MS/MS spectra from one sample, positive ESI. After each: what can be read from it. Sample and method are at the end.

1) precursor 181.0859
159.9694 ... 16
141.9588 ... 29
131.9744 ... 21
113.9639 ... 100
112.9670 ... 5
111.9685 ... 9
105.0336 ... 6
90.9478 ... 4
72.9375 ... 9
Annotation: Ion formula probably C10H13O3+. Some main peaks are unassigned, so the spectrum may be mixed. It comes off at 72 s.

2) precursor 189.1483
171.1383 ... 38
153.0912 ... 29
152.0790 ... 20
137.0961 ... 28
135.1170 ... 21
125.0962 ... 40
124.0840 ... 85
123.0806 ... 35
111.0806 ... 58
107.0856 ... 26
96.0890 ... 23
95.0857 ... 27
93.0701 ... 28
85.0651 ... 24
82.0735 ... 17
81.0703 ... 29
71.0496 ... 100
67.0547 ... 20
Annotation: Ion C10H21O3+, likely [M+H]+ of C10H20O3; structure open. Estimated probability 0.89. It comes off at 140 s.
Fragment ions: 171.1383 C10H19O2+ (loss of H2O) | 137.0961 C9H13O+ (loss of CH8O2) | 135.1170 C10H15+ (loss of 3 H2O) | 125.0962 C8H13O+ (loss of C2H8O2) | 123.0806 C8H11O+ (loss of C2H10O2) | 111.0806 C7H11O+ (loss of C3H10O2) | 107.0856 C8H11+ (loss of C2H10O3) | 95.0857 C7H11+ (loss of C3H10O3) | 93.0701 C7H9+ (loss of C3H12O3) | 85.0651 C5H9O+ (loss of C5H12O2) | 81.0703 C6H9+ (loss of C4H12O3) | 71.0496 C4H7O+ (loss of C6H14O2) | 67.0547 C5H7+ (loss of C5H14O3)

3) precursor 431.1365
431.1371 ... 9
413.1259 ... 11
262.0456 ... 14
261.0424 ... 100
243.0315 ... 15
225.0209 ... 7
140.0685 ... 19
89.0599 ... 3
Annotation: Ion formula probably C18H24N4NaO5S+. This ion alone may not settle the call. Estimated probability 0.89. It comes off at 176 s.
Fragment ions: 431.1371 C18H24N4NaO5S+ precursor | 413.1259 C18H22N4NaO4S+ (loss of H2O) | 261.0424 C9H10N4NaO2S+ (loss of C9H14O3) | 243.0315 C9H8N4NaOS+ (loss of C9H16O4) | 225.0209 C9H6N4NaS+ | 140.0685 C5H11NNaO2+

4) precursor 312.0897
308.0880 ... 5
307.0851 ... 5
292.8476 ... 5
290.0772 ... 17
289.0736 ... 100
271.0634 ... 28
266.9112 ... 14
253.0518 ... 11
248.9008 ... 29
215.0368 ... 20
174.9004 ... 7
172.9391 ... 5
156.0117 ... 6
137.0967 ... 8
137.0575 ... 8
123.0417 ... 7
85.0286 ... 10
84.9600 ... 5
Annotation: Low-mass fragments fit 137.0967 C9H13O+, 85.0286 C4H5O2+. No confident formula. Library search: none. It comes off at 214 s.

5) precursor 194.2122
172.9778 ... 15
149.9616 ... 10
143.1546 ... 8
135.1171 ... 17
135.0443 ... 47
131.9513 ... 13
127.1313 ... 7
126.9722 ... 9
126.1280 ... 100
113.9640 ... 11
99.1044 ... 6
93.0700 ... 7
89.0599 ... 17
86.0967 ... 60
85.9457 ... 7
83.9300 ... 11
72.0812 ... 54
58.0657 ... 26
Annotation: No confident formula. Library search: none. It comes off at 233 s.

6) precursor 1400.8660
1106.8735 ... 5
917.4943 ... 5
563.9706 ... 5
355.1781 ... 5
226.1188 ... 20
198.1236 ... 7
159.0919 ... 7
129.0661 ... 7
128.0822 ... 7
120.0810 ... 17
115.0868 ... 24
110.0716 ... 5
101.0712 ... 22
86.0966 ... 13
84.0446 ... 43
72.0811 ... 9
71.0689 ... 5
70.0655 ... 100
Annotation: Low-mass fragments fit 159.0919 C10H11N2+, 129.0661 C5H9N2O2+, 128.0822 C5H10N3O+, 120.0810 C8H10N+, 115.0868 C5H11N2O+, 110.0716 C5H8N3+, 101.0712 C4H9N2O+, 86.0966 C5H12N+, 84.0446 C4H6NO+, 72.0811 C4H10N+, 70.0655 C4H8N+. Often a marker: 120.0810 (phenylalanine immonium), 84.0446 (glutamate or glutamine fragment), 70.0655 (proline immonium); isomers are possible. No confident formula. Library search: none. It comes off at 236 s.

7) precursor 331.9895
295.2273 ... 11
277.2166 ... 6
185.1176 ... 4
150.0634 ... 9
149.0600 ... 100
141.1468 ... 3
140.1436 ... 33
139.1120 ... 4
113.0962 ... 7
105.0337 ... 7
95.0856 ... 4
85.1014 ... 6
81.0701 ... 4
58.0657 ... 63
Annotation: Low-mass fragments fit 113.0962 C7H13O+, 85.1014 C6H13+, 58.0657 C3H8N+. No confident formula. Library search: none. It comes off at 238 s.

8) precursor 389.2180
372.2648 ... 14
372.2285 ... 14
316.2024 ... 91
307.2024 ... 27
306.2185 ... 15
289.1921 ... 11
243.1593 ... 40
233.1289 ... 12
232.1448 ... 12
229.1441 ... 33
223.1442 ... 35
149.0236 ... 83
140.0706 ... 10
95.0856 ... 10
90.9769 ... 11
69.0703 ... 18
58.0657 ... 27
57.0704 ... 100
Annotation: Ion C19H33O8+, likely [M+H]+ of C19H32O8; structure open. A better scan would help confirm this. Estimated probability 0.89. It comes off at 243 s.
Fragment ions: 243.1593 C13H23O4+ (loss of C6H10O4) | 229.1441 C12H21O4+ (loss of C7H12O4) | 149.0236 C8H5O3+ | 95.0856 C7H11+ | 69.0703 C5H9+ | 57.0704 C4H9+

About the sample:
Source: Mus musculus
Mass spectrometer: Q Exactive
Method: C18 positive mode DDA Q Exactive
Material: serum
Study: Maternal Infant Mouse Antibiotics
